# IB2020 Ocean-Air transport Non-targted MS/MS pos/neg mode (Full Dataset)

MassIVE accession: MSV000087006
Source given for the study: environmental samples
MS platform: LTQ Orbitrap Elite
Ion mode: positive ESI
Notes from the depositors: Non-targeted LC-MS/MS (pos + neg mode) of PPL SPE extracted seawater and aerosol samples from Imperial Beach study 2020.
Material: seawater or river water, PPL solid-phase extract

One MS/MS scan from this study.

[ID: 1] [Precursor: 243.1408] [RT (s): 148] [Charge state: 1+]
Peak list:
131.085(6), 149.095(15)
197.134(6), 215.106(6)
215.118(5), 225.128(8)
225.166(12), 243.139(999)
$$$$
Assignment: Tentative composition C13H23O2S+.
